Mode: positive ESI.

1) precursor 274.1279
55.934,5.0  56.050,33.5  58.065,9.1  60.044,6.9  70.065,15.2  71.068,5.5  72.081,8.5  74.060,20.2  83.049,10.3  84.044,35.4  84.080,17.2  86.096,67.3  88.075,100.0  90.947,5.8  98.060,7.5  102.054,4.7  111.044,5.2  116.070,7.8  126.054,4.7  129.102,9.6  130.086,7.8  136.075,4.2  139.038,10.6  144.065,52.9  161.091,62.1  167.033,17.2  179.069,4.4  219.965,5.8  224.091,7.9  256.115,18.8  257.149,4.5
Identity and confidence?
C12H20NO6+; most likely C12H19NO6 as [M+H]+. No structure assigned. Elutes at 196 s.
Annotated peaks: 56.050: C3H6N+ | 58.065: C3H8N+ | 60.044: C2H6NO+ | 70.065: C4H8N+ | 72.081: C4H10N+ | 74.060: C3H8NO+ | 83.049: C5H7O+ (loss of C7H13NO5) | 84.044: C4H6NO+ (loss of C8H14O5) | 84.080: C5H10N+ (loss of C7H10O6) | 86.096: C5H12N+ (loss of C7H8O6) | 88.075: C4H10NO+ (loss of C8H10O5) | 98.060: C5H8NO+ (loss of C7H12O5) | 102.054: C4H8NO2+ (loss of C8H12O4) | 111.044: C6H7O2+ (loss of C6H13NO4) | 116.070: C5H10NO2+ (loss of C7H10O4) | 126.054: C6H8NO2+ (loss of C6H12O4) | 130.086: C6H12NO2+ (loss of C6H8O4) | 136.075: C8H10NO+ (loss of C4H10O5) | 139.038: C7H7O3+ (loss of C5H13NO3) | 144.065: C6H10NO3+ (loss of C6H10O3) | 179.069: C10H11O3+ (loss of C2H9NO3) | 224.091: C11H14NO4+ (loss of CH6O2)

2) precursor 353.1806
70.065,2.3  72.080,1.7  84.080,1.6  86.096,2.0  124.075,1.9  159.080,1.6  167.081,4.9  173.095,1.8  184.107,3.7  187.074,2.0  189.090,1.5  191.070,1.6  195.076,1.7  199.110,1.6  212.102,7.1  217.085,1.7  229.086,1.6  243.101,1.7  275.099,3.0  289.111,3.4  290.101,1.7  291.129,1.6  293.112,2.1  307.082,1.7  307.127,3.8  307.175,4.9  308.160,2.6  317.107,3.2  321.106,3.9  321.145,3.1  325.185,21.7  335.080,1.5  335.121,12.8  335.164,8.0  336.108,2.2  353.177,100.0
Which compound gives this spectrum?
Neutral losses: CO to 325.185, CH3NO to 308.160, CH2O2 to 307.175. Low-mass fragments fit 124.075 C7H10NO+, 86.096 C5H12N+, 84.080 C5H10N+, 72.080 C4H10N+, 70.065 C4H8N+. Elutes at 225 s.

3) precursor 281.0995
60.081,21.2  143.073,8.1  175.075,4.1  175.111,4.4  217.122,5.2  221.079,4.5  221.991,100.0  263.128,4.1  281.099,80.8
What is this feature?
The ion is C12H18NaO6+. This ion alone may not settle the call. Some main peaks are unassigned, so the spectrum may be mixed. Elutes at 367 s.

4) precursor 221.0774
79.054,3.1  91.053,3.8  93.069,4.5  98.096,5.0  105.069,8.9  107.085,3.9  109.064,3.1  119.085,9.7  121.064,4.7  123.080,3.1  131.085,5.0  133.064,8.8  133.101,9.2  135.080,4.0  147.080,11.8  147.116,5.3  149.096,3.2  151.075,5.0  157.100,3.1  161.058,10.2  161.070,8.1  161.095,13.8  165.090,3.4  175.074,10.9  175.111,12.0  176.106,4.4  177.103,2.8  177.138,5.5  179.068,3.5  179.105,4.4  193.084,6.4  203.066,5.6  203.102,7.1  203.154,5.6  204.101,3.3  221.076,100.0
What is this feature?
Neutral losses: H2O to 203.066, C2H2O to 179.068. Low-mass fragments fit 149.096 C10H13O+, 135.080 C9H11O+, 123.080 C8H11O+, 121.064 C8H9O+, 119.085 C9H11+, 109.064 C7H9O+, 107.085 C8H11+, 105.069 C8H9+, 93.069 C7H9+, 79.054 C6H7+. Elutes at 277 s.

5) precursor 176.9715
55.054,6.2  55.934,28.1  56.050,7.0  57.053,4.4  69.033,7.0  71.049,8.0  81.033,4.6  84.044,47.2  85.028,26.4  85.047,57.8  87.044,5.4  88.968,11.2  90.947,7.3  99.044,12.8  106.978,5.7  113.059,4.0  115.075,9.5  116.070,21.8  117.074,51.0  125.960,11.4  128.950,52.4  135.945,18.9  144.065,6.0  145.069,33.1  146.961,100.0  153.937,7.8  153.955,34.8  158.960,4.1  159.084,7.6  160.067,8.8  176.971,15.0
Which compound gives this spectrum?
Reads as inorganic or metal-containing ion. This scan alone may not settle the call. Elutes at 122 s.

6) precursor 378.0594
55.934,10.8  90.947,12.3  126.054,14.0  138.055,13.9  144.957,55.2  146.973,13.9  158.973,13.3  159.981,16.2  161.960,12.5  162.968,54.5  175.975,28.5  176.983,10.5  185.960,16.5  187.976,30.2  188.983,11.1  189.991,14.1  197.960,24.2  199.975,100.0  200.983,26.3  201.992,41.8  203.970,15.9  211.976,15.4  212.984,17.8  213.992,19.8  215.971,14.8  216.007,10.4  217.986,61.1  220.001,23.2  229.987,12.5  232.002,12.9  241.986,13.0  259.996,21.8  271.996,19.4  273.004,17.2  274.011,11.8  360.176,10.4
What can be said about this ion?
Reads as inorganic or metal-containing ion. Elutes at 112 s.

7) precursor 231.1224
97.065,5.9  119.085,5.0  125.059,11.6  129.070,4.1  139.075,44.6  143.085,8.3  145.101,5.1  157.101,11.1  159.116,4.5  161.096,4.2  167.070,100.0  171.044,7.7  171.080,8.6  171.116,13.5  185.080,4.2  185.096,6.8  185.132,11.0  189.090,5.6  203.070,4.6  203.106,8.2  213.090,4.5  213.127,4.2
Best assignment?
C11H19O5+; most likely C11H18O5 as [M+H]+. No structure assigned. This scan alone may not settle the call. Elutes at 421 s.
Possible structures for C11H18O5 [M+H]+ (probability): dimethyl 4-oxononanedioate, COC(=O)CCCCC(=O)CCC(=O)OC 0.16 | other 0.84
Annotated peaks: 97.065: C6H9O+ (loss of C5H10O4) | 119.085: C9H11+ (loss of C2H8O5) | 125.059: C7H9O2+ (loss of C4H10O3) | 129.070: C10H9+ (loss of CH10O5) | 139.075: C8H11O2+ (loss of C3H8O3) | 167.070: C9H11O3+ (loss of C2H8O2) | 185.080: C9H13O4+ (loss of C2H6O)

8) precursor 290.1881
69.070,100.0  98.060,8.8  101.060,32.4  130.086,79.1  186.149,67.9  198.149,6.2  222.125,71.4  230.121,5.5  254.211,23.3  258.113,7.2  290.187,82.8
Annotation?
Ranked ion formulas (unconfirmed): C14H29NO3P+ 0.12. Neutral losses: HCl to 254.211, C5H8 to 222.125. Low-mass fragments fit 130.086 C6H12NO2+, 101.060 C5H9O2+, 98.060 C5H8NO+, 69.070 C5H9+. Elutes at 419 s.

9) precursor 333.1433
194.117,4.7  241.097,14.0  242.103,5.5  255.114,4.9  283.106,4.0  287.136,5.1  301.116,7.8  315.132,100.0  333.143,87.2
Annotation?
C17H21N2O5+; most likely C17H20N2O5 as [M+H]+. No structure assigned. Elutes at 234 s.
Annotated peaks: 194.117: C11H16NO2+ (loss of C6H5NO3) | 241.097: C14H13N2O2+ (loss of C3H8O3) | 283.106: C16H15N2O3+ (loss of CH6O2) | 315.132: C17H19N2O4+ (loss of H2O) | 333.143: precursor

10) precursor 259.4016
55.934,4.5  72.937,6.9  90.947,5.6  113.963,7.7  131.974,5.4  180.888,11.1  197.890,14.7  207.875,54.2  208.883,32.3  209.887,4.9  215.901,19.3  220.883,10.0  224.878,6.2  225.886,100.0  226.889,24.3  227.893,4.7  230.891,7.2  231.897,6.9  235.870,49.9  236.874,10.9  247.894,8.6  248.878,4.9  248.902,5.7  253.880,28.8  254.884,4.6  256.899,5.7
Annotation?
Reads as inorganic or metal-containing ion. Elutes at 47 s.

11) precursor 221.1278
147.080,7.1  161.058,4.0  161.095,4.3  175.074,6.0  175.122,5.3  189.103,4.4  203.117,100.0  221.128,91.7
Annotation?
C12H17N2O2+; most likely C12H16N2O2 as [M+H]+. No structure assigned. Elutes at 236 s.
Annotated peaks: 147.080: C10H11O+ (loss of C2H6N2O) | 161.095: C11H13O+ (loss of CH4N2O) | 175.122: C11H15N2+ (loss of CH2O2) | 203.117: C12H15N2O+ (loss of H2O) | 221.128: precursor

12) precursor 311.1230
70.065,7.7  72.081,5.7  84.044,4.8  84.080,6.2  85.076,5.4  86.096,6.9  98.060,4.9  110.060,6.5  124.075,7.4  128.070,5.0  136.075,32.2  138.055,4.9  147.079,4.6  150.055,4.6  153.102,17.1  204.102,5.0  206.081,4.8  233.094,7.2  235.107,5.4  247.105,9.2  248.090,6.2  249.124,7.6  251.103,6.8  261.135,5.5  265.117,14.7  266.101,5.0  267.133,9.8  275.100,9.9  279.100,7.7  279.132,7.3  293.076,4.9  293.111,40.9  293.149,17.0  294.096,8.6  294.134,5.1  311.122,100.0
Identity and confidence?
C14H19N2O6+; most likely C14H18N2O6 as [M+H]+. No structure assigned. This scan alone may not settle the call. Elutes at 184 s.
Possible structures for C14H18N2O6 [M+H]+ (probability): O=C(O)CCCCN=CC=C1C=C(C(=O)O)NC(C(=O)O)C1 0.24 | Glutamyltyrosine, NC(CCC(=O)NC(Cc1ccc(O)cc1)C(=O)O)C(=O)O 0.05 | other 0.71
Annotated peaks: 70.065: C4H8N+ | 72.081: C4H10N+ | 84.044: C4H6NO+ | 84.080: C5H10N+ | 85.076: C4H9N2+ | 86.096: C5H12N+ | 98.060: C5H8NO+ | 110.060: C6H8NO+ | 124.075: C7H10NO+ (loss of C7H9NO5) | 128.070: C6H10NO2+ (loss of C8H9NO4) | 136.075: C8H10NO+ (loss of C6H9NO5) | 138.055: C7H8NO2+ (loss of C7H11NO4) | 147.079: C10H11O+ (loss of C4H8N2O5) | 150.055: C8H8NO2+ (loss of C6H11NO4) | 153.102: C8H13N2O+ (loss of C6H6O5) | 204.102: C12H14NO2+ (loss of C2H5NO4) | 206.081: C11H12NO3+ (loss of C3H7NO3) | 235.107: C12H15N2O3+ (loss of C2H4O3) | 249.124: C13H17N2O3+ (loss of CH2O3) | 251.103: C12H15N2O4+ (loss of C2H4O2) | 265.117: C13H17N2O4+ (loss of CH2O2) | 266.101: C13H16NO5+ (loss of CH3NO) | 267.133: C13H19N2O4+ (loss of CO2) | 294.096: C14H16NO6+ (loss of NH3) | 311.122: precursor

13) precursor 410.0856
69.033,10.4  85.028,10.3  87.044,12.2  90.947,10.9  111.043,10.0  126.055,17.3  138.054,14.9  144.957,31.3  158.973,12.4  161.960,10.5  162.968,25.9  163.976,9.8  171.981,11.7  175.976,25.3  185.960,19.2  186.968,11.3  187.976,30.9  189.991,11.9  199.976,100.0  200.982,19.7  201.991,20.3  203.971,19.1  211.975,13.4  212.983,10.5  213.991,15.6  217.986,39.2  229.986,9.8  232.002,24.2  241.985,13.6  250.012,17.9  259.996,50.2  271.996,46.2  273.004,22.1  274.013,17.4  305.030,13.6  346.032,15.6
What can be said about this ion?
Low-mass fragments fit 126.055 C6H8NO2+, 87.044 C4H7O2+, 85.028 C4H5O2+, 69.033 C4H5O+. Elutes at 110 s.

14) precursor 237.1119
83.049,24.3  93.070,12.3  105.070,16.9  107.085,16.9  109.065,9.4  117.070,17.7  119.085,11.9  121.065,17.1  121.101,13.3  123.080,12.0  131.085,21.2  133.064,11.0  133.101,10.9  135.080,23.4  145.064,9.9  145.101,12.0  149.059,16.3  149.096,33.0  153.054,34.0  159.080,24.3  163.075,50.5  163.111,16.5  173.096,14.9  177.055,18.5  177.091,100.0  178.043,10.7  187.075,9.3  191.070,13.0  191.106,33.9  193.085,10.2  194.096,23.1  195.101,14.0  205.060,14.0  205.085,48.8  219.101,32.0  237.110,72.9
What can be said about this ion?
Neutral losses: H2O to 219.101, CH4O to 205.085, CH2O2 to 191.106, C2H4O2 to 177.091. Low-mass fragments fit 163.111 C11H15O+, 153.054 C8H9O3+, 149.096 C10H13O+, 145.101 C11H13+, 135.080 C9H11O+, 133.101 C10H13+, 131.085 C10H11+, 123.080 C8H11O+, 121.101 C9H13+, 121.065 C8H9O+, 119.085 C9H11+, 117.070 C9H9+, 109.065 C7H9O+, 107.085 C8H11+, 105.070 C8H9+, 93.070 C7H9+, 83.049 C5H7O+. Elutes at 352 s.

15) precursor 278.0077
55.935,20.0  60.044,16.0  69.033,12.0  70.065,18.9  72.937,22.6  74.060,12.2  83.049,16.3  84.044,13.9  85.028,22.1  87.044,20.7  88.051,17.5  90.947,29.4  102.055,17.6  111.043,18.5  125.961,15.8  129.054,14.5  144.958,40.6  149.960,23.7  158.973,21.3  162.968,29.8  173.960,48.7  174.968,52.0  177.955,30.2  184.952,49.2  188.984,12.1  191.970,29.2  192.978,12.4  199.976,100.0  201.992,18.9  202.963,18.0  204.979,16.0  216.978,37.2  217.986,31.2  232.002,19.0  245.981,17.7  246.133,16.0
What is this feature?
Reads as inorganic or metal-containing ion. Elutes at 141 s.

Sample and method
Source given for the study: environmental samples
Preparation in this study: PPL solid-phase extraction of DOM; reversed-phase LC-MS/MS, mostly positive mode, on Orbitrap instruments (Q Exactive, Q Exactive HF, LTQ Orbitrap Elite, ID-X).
Sample metadata: material: algae extract 5% in marine DOM; extract: PPL solid-phase extraction; method: laboratory 16
Data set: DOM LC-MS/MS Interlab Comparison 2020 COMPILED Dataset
